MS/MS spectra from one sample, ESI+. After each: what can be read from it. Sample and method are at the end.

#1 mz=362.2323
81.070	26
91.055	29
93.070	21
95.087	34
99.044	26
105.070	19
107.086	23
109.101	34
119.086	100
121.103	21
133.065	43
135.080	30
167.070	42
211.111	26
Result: Fragments: 133.065 C9H9O+, 119.086 C9H11+. Ion C21H32NO4+, likely [M+NH4]+ of C21H28O4; structure open. Confidence 0.84. Retention 4.2 min.

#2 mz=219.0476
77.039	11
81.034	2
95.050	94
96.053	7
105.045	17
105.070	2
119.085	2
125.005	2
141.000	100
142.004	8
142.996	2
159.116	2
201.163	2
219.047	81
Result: Mass differences fit C6H6 to 141.000. [M+H]+ of C12H10O2S, probably Diphenylsulfone, O=S(=O)(c1ccccc1)c1ccccc1. Class: Benzene and substituted derivatives. Confidence 0.88. Retention 4.2 min.
Chance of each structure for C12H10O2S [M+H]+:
  0.88 Diphenylsulfone, O=S(=O)(c1ccccc1)c1ccccc1
  0.12 other

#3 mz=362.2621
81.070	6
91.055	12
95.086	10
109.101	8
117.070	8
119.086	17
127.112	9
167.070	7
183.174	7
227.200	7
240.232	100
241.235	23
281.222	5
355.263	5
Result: Small ions: 119.086 C9H11+, 95.086 C7H11+, 91.055 C7H7+. Formula: undetermined. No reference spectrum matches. Retention 4.3 min.

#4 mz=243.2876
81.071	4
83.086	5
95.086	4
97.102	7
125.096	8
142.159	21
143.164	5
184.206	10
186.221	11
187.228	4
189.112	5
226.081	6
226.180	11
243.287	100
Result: Ion formula probably C16H36N+. The selected precursor is its M+1 isotope peak. Retention 4.4 min.

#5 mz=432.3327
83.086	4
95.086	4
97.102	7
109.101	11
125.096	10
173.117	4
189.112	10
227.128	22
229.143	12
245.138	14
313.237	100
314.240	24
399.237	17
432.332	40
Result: Small ions: 109.101 C8H13+, 97.102 C7H13+. Formula candidates: C23H46NO6+, score 0.45. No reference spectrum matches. Retention 4.3 min.

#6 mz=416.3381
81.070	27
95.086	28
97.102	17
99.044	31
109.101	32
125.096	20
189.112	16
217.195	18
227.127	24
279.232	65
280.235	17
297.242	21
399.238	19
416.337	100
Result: Small ions: 109.101 C8H13+, 99.044 C5H7O2+, 95.086 C7H11+. Formula candidates: C23H46NO5+, score 0.21. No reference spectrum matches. Retention 4.3 min.

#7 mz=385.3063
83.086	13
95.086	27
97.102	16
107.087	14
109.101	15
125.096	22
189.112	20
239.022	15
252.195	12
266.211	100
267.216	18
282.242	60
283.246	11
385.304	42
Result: Ion formula C21H41N2O4+; adduct and structure open. A better scan would help confirm this. Confidence 0.94. Retention 4.2 min.

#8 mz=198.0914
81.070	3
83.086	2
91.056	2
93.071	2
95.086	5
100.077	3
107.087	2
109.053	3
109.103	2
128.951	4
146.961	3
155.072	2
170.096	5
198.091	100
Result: Mass differences fit CO to 170.096. Ion formula C13H12NO+; adduct and structure open. A better scan would help confirm this. Retention 4.4 min.

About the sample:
Listed for the study as a whole: Homo sapiens, environmental samples
Mass spectrometer: Orbitrap (Q-Exactive)
Study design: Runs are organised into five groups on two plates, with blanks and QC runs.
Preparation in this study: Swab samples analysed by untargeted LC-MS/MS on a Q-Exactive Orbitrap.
Run details: material: swab
Accession: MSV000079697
